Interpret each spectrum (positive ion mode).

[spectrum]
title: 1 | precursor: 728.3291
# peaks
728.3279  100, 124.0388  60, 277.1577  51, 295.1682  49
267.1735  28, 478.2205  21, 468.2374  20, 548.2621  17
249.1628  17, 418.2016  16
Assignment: Tentative composition C38H50NO13+. Confidence 0.67. RT = 6.8 min.
Annotated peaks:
- m/z 728.3279 C38H50NO13+ (precursor)
- m/z 548.2621 C32H38NO7+
- m/z 478.2205 C28H32NO6+
- m/z 468.2374 C27H34NO6+
- m/z 418.2016 C26H28NO4+
- m/z 295.1682 C20H23O2+
- m/z 277.1577 C20H21O+
- m/z 267.1735 C19H23O+
- m/z 249.1628 C19H21+
- m/z 124.0388 C6H6NO2+

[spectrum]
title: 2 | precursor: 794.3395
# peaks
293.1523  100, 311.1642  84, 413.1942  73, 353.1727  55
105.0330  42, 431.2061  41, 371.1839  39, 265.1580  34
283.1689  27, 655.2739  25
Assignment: Tentatively Trigoheterin B, C=C(C)C1(OC(C)=O)C(OC(=O)c2ccccc2)C(C)C2(O)C(C(OC(C)=O)C3(C)OC4(C(OC(=O)c5ccccc5)C(C)CC24)C3OC(C)=O)C1OC(C)=O or a related isomer (C42H48O14, [M+NH4]+). Confidence 0.51. RT = 6.8 min.
Annotated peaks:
- m/z 655.2739 C35H43O12+
- m/z 431.2061 C24H31O7+
- m/z 413.1942 C24H29O6+
- m/z 371.1839 C22H27O5+
- m/z 353.1727 C22H25O4+
- m/z 311.1642 C20H23O3+
- m/z 293.1523 C20H21O2+
- m/z 283.1689 C19H23O2+
- m/z 265.1580 C19H21O+
- m/z 105.0330 C7H5O+

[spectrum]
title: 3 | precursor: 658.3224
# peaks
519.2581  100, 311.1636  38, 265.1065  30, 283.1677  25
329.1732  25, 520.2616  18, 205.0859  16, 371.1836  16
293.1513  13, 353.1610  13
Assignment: Ion C35H48NO11+, likely [M+NH4]+ of C35H44O11; structure open. A better scan would help confirm this. Confidence 0.85. RT = 6.8 min.
Annotated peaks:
- m/z 519.2581 C28H39O9+
- m/z 371.1836 C22H27O5+
- m/z 353.1610 C18H25O7+
- m/z 329.1732 C20H25O4+
- m/z 311.1636 C20H23O3+
- m/z 293.1513 C20H21O2+
- m/z 283.1677 C19H23O2+
- m/z 265.1065 C14H17O5+
- m/z 205.0859 C12H13O3+

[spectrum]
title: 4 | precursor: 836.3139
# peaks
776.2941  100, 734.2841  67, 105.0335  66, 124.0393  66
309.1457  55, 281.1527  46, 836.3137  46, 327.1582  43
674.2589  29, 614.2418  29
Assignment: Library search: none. No confident formula. Precursor loses C2H4O2 to 776.2941, C6H10O5 to 674.2589. RT = 6.8 min

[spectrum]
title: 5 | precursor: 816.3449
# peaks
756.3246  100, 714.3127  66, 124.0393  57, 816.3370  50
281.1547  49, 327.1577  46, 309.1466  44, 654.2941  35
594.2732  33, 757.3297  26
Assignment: Tentative composition C41H54NO16+. Confidence 0.60. RT = 6.8 min.
Annotated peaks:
- m/z 816.3370 C41H54NO16+ (precursor)
- m/z 756.3246 C39H50NO14+ (C2H4O2 lost)
- m/z 714.3127 C37H48NO13+
- m/z 327.1577 C20H23O4+
- m/z 309.1466 C20H21O3+
- m/z 281.1547 C19H21O2+
- m/z 124.0393 C6H6NO2+

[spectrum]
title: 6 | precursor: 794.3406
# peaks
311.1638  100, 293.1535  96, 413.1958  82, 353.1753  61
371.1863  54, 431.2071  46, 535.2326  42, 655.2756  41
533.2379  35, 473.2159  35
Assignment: Tentatively Trigoheterin B, C=C(C)C1(OC(C)=O)C(OC(=O)c2ccccc2)C(C)C2(O)C(C(OC(C)=O)C3(C)OC4(C(OC(=O)c5ccccc5)C(C)CC24)C3OC(C)=O)C1OC(C)=O or a related isomer (C42H48O14, [M+NH4]+). Confidence 0.51. RT = 6.8 min.
Annotated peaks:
- m/z 655.2756 C35H43O12+
- m/z 535.2326 C31H35O8+
- m/z 533.2379 C28H37O10+
- m/z 473.2159 C26H33O8+
- m/z 431.2071 C24H31O7+
- m/z 413.1958 C24H29O6+
- m/z 371.1863 C22H27O5+
- m/z 353.1753 C22H25O4+
- m/z 311.1638 C20H23O3+
- m/z 293.1535 C20H21O2+

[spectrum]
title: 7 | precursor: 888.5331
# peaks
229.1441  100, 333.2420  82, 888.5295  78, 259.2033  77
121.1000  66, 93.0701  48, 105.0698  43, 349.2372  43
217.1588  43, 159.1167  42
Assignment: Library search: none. No confident formula. Fragments with one fitting formula: 159.1167 C12H15+, 105.0698 C8H9+, 93.0701 C7H9+. RT = 6.9 min

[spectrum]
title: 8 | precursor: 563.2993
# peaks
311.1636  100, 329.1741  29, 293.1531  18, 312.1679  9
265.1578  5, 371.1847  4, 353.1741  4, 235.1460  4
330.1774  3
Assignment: Tentative composition C34H43O7+. Confidence 0.87. RT = 6.9 min.
Annotated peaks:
- m/z 371.1847 C22H27O5+
- m/z 353.1741 C22H25O4+
- m/z 329.1741 C20H25O4+
- m/z 311.1636 C20H23O3+
- m/z 293.1531 C20H21O2+
- m/z 265.1578 C19H21O+

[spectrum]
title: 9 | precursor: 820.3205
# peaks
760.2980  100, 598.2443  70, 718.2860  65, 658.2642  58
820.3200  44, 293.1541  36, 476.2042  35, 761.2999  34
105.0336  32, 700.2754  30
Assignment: Ion C43H50NO15+, likely [M+H]+ of C43H49NO15; structure open. Confidence 0.82. RT = 6.9 min.
Annotated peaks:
- m/z 820.3200 C43H50NO15+ (precursor)
- m/z 760.2980 C41H46NO13+ (C2H4O2 lost)
- m/z 718.2860 C39H44NO12+
- m/z 700.2754 C39H42NO11+
- m/z 658.2642 C37H40NO10+
- m/z 598.2443 C35H36NO8+
- m/z 293.1541 C20H21O2+
- m/z 105.0336 C7H5O+

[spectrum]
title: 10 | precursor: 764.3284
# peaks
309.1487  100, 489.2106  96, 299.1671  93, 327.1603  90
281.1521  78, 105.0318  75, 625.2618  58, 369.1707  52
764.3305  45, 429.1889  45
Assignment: Composition C41H50NO13+; not identified further. A better scan would help confirm this. Confidence 0.93. RT = 6.9 min.
Annotated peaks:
- m/z 764.3305 C41H50NO13+ (precursor)
- m/z 625.2618 C34H41O11+
- m/z 489.2106 C26H33O9+
- m/z 429.1889 C24H29O7+
- m/z 369.1707 C22H25O5+
- m/z 327.1603 C20H23O4+
- m/z 309.1487 C20H21O3+
- m/z 299.1671 C22H21N+•
- m/z 281.1521 C19H21O2+

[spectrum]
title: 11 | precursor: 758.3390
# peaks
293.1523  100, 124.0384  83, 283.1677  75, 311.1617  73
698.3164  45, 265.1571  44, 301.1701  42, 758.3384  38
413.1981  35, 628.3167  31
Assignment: Ion C39H52NO14+, likely [M+H]+ of C39H51NO14; structure open. Confidence 0.81. RT = 6.9 min.
Annotated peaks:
- m/z 758.3384 C39H52NO14+ (precursor)
- m/z 698.3164 C37H48NO12+ (C2H4O2 lost)
- m/z 311.1617 C20H23O3+
- m/z 293.1523 C20H21O2+
- m/z 283.1677 C19H23O2+
- m/z 265.1571 C19H21O+
- m/z 124.0384 C6H6NO2+

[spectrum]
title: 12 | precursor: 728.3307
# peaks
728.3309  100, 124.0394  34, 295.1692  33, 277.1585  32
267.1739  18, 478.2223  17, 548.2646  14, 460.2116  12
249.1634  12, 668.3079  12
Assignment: Tentative composition C38H50NO13+. Confidence 0.67. RT = 7.0 min.
Annotated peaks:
- m/z 728.3309 C38H50NO13+ (precursor)
- m/z 668.3079 C36H46NO11+ (C2H4O2 lost)
- m/z 548.2646 C32H38NO7+
- m/z 478.2223 C28H32NO6+
- m/z 460.2116 C28H30NO5+
- m/z 295.1692 C20H23O2+
- m/z 277.1585 C20H21O+
- m/z 267.1739 C19H23O+
- m/z 249.1634 C19H21+
- m/z 124.0394 C6H6NO2+

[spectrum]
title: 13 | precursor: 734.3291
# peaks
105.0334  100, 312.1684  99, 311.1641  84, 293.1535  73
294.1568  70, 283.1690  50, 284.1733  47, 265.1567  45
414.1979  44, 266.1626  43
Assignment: Tentative composition C37H50NO14+. What was isolated is the M+2 isotope of that ion. Confidence 0.89. RT = 7.0 min

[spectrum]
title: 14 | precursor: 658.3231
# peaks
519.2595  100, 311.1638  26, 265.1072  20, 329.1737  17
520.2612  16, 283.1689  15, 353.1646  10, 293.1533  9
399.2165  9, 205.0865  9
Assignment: Tentative composition C35H48NO11+. A better scan would help confirm this. Confidence 0.56. RT = 7.0 min.
Annotated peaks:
- m/z 519.2595 C28H39O9+
- m/z 399.2165 C24H31O5+
- m/z 353.1646 C21H23NO4+•
- m/z 329.1737 C20H25O4+
- m/z 311.1638 C20H23O3+
- m/z 293.1533 C20H21O2+
- m/z 283.1689 C19H23O2+
- m/z 265.1072 C14H17O5+
- m/z 205.0865 C12H13O3+

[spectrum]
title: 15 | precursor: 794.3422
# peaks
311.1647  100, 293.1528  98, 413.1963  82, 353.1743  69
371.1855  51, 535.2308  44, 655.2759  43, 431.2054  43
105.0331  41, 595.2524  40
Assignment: Tentatively Trigoheterin B, C=C(C)C1(OC(C)=O)C(OC(=O)c2ccccc2)C(C)C2(O)C(C(OC(C)=O)C3(C)OC4(C(OC(=O)c5ccccc5)C(C)CC24)C3OC(C)=O)C1OC(C)=O or a related isomer (C42H48O14, [M+NH4]+). Confidence 0.51. RT = 7.0 min.
Annotated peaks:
- m/z 655.2759 C35H43O12+
- m/z 595.2524 C33H39O10+
- m/z 535.2308 C31H35O8+
- m/z 431.2054 C24H31O7+
- m/z 413.1963 C24H29O6+
- m/z 371.1855 C22H27O5+
- m/z 353.1743 C22H25O4+
- m/z 311.1647 C20H23O3+
- m/z 293.1528 C20H21O2+
- m/z 105.0331 C7H5O+

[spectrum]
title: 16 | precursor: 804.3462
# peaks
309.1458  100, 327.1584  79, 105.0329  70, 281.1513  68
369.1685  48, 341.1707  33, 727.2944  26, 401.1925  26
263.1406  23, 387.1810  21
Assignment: Composition C40H54NO16+; not identified further. Confidence 0.99. RT = 7.0 min.
Annotated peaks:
- m/z 727.2944 C38H47O14+ (C2H7NO2 lost)
- m/z 401.1925 C30H25O+
- m/z 387.1810 C22H27O6+
- m/z 369.1685 C22H25O5+
- m/z 327.1584 C20H23O4+
- m/z 105.0329 C7H5O+

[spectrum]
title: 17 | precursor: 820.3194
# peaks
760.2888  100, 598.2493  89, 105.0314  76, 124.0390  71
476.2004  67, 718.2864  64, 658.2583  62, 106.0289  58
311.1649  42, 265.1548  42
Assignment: Ion C43H50NO15+, likely [M+H]+ of C43H49NO15; structure open. Confidence 0.79. RT = 7.1 min.
Annotated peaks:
- m/z 718.2864 C39H44NO12+
- m/z 598.2493 C28H40NO13+
- m/z 476.2004 C17H34NO14+
- m/z 311.1649 C20H23O3+
- m/z 124.0390 C6H6NO2+
- m/z 106.0289 C6H4NO+

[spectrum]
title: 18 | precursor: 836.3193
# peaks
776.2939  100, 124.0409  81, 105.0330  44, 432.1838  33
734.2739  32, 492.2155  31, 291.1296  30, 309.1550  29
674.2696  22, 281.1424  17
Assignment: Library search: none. No confident formula. Precursor loses C6H10O5 to 674.2696. RT = 7.1 min

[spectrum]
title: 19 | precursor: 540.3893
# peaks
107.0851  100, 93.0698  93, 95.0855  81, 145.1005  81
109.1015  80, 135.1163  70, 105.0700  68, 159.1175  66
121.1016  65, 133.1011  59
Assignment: Ion C30H54NO7+, likely [M+NH4]+ of C30H50O7; structure open. Confidence 0.90. RT = 7.2 min.
Annotated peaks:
- m/z 159.1175 C12H15+
- m/z 145.1005 C11H13+
- m/z 135.1163 C10H15+
- m/z 133.1011 C10H13+
- m/z 121.1016 C9H13+
- m/z 109.1015 C8H13+
- m/z 107.0851 C8H11+
- m/z 105.0700 C8H9+
- m/z 95.0855 C7H11+
- m/z 93.0698 C7H9+

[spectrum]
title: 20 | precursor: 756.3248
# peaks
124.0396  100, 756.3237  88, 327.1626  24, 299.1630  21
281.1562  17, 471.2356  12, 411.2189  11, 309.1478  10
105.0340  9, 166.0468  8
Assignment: Tentative composition C39H50NO14+. Confidence 0.51. RT = 7.2 min.
Annotated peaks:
- m/z 756.3237 C39H50NO14+ (precursor)
- m/z 471.2356 C27H35O7+
- m/z 309.1478 C20H21O3+
- m/z 299.1630 C19H23O3+
- m/z 124.0396 C6H6NO2+
- m/z 105.0340 C7H5O+

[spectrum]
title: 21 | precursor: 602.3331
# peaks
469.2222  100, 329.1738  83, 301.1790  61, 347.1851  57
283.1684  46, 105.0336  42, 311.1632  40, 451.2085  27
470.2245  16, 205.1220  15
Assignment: Tentatively C=C1CC2(O)C(=O)C(C)(C)CC2C(C)(O)C(=O)C2(O)CC(C)C(OC(=O)c3ccccc3)C2C1OC(=O)C(C)C(C)C or a related isomer (C33H44O9, [M+NH4]+). Confidence 0.50. RT = 7.2 min.
Chance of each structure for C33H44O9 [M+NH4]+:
- C=C1CC2(O)C(=O)C(C)(C)CC2C(C)(O)C(=O)C2(O)CC(C)C(OC(=O)c3ccccc3)C2C1OC(=O)C(C)C(C)C 16%
- not listed 84%
Annotated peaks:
- m/z 469.2222 C27H33O7+
- m/z 347.1851 C20H27O5+
- m/z 329.1738 C20H25O4+
- m/z 311.1632 C20H23O3+
- m/z 301.1790 C19H25O3+
- m/z 283.1684 C19H23O2+
- m/z 205.1220 C13H17O2+
- m/z 105.0336 C7H5O+

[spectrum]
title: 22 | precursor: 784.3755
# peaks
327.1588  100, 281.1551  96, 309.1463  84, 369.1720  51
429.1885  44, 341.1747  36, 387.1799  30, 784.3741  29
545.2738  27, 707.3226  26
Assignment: Tentative composition C38H58NO16+. Confidence 0.83. RT = 7.2 min.
Annotated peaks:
- m/z 784.3741 C38H58NO16+ (precursor)
- m/z 707.3226 C36H51O14+ (C2H7NO2 lost)
- m/z 545.2738 C30H41O9+
- m/z 429.1885 C24H29O7+
- m/z 387.1799 C22H27O6+
- m/z 341.1747 C21H25O4+
- m/z 327.1588 C20H23O4+
- m/z 309.1463 C20H21O3+
- m/z 281.1551 C19H21O2+

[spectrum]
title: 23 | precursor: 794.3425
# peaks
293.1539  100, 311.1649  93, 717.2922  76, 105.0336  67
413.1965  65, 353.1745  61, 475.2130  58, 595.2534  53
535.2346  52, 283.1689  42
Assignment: Tentatively Trigoheterin B, C=C(C)C1(OC(C)=O)C(OC(=O)c2ccccc2)C(C)C2(O)C(C(OC(C)=O)C3(C)OC4(C(OC(=O)c5ccccc5)C(C)CC24)C3OC(C)=O)C1OC(C)=O or a related isomer (C42H48O14, [M+NH4]+). Confidence 0.51. RT = 7.3 min.
Annotated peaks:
- m/z 717.2922 C40H45O12+ (C2H7NO2 lost)
- m/z 595.2534 C33H39O10+
- m/z 475.2130 C29H31O6+
- m/z 413.1965 C24H29O6+
- m/z 353.1745 C22H25O4+
- m/z 311.1649 C20H23O3+
- m/z 293.1539 C20H21O2+
- m/z 283.1689 C19H23O2+
- m/z 105.0336 C7H5O+

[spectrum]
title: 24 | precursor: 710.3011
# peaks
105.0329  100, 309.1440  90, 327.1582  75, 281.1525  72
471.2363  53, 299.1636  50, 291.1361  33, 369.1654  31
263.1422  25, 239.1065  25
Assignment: Tentative composition C34H48NO15+. Confidence 0.60. RT = 7.3 min.
Annotated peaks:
- m/z 471.2363 C27H35O7+
- m/z 369.1654 C29H21+
- m/z 327.1582 C20H23O4+
- m/z 299.1636 C19H23O3+
- m/z 291.1361 C20H19O2+
- m/z 281.1525 C19H21O2+
- m/z 263.1422 C19H19O+
- m/z 239.1065 C16H15O2+
- m/z 105.0329 C7H5O+

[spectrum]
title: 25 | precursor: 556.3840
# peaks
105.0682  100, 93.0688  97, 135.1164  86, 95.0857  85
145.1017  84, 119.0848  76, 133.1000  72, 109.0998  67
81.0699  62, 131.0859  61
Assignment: Ion C30H54NO8+, likely [M+NH4]+ of C30H50O8; structure open. Class: Prenol lipids. Confidence 0.94. RT = 7.3 min.
Annotated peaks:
- m/z 145.1017 C11H13+
- m/z 135.1164 C10H15+
- m/z 133.1000 C10H13+
- m/z 131.0859 C10H11+
- m/z 119.0848 C9H11+
- m/z 95.0857 C7H11+
- m/z 93.0688 C7H9+
- m/z 81.0699 C6H9+

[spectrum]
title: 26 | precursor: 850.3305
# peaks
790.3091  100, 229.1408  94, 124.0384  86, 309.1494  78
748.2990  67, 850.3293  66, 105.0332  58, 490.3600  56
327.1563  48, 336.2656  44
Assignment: Ion C44H52NO16+, likely [M+H]+ of C44H51NO16; structure open. Confidence 0.74. RT = 7.3 min.
Annotated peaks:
- m/z 850.3293 C44H52NO16+ (precursor)
- m/z 790.3091 C42H48NO14+ (C2H4O2 lost)
- m/z 748.2990 C40H46NO13+
- m/z 490.3600 C37H46+•
- m/z 336.2656 C21H36O3+•
- m/z 309.1494 C20H21O3+
- m/z 124.0384 C6H6NO2+
- m/z 105.0332 C7H5O+

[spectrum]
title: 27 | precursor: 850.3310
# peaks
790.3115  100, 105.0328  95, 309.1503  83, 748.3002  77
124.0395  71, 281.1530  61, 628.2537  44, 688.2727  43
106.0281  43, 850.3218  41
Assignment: Ion C44H52NO16+, likely [M+H]+ of C44H51NO16; structure open. Confidence 0.76. RT = 7.4 min.
Annotated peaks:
- m/z 850.3218 C44H52NO16+ (precursor)
- m/z 790.3115 C42H48NO14+ (C2H4O2 lost)
- m/z 748.3002 C40H46NO13+
- m/z 688.2727 C38H42NO11+
- m/z 628.2537 C36H38NO9+
- m/z 309.1503 C20H21O3+
- m/z 281.1530 C19H21O2+
- m/z 124.0395 C6H6NO2+
- m/z 106.0281 C6H4NO+
- m/z 105.0328 C7H5O+

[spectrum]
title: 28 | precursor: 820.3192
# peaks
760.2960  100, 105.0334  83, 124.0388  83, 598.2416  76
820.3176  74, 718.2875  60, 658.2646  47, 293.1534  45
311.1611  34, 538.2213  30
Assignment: Ion C43H50NO15+, likely [M+H]+ of C43H49NO15; structure open. Confidence 0.82. RT = 7.4 min.
Annotated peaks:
- m/z 820.3176 C43H50NO15+ (precursor)
- m/z 760.2960 C41H46NO13+ (C2H4O2 lost)
- m/z 718.2875 C39H44NO12+
- m/z 658.2646 C37H40NO10+
- m/z 598.2416 C35H36NO8+
- m/z 538.2213 C33H32NO6+
- m/z 293.1534 C20H21O2+
- m/z 124.0388 C6H6NO2+
- m/z 105.0334 C7H5O+

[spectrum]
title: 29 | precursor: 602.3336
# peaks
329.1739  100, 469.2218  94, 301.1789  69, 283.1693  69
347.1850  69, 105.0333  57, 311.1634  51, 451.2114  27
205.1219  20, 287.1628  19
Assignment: Tentatively C=C1CC2(O)C(=O)C(C)(C)CC2C(C)(O)C(=O)C2(O)CC(C)C(OC(=O)c3ccccc3)C2C1OC(=O)C(C)C(C)C or a related isomer (C33H44O9, [M+NH4]+). Confidence 0.50. RT = 7.4 min.
Chance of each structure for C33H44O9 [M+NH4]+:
- C=C1CC2(O)C(=O)C(C)(C)CC2C(C)(O)C(=O)C2(O)CC(C)C(OC(=O)c3ccccc3)C2C1OC(=O)C(C)C(C)C 16%
- not listed 84%
Annotated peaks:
- m/z 469.2218 C27H33O7+
- m/z 347.1850 C20H27O5+
- m/z 329.1739 C20H25O4+
- m/z 311.1634 C20H23O3+
- m/z 301.1789 C19H25O3+
- m/z 287.1628 C18H23O3+
- m/z 283.1693 C19H23O2+
- m/z 205.1219 C13H17O2+
- m/z 105.0333 C7H5O+

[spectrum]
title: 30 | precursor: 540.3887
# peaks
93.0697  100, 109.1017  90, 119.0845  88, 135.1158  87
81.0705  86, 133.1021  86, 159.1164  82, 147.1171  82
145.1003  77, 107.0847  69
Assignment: Ion C30H54NO7+, likely [M+NH4]+ of C30H50O7; structure open. Confidence 0.89. RT = 7.4 min.
Annotated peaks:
- m/z 159.1164 C12H15+
- m/z 147.1171 C11H15+
- m/z 145.1003 C11H13+
- m/z 135.1158 C10H15+
- m/z 133.1021 C10H13+
- m/z 119.0845 C9H11+
- m/z 109.1017 C8H13+
- m/z 107.0847 C8H11+
- m/z 93.0697 C7H9+
- m/z 81.0705 C6H9+

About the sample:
Source: Euphorbia cyparissias
Instrument: Maxis II q-TOF
Preparation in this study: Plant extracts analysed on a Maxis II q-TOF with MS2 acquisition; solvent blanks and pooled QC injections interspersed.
Data set: Various plant parts
Tags: Euphorbia, LC-MS
MassIVE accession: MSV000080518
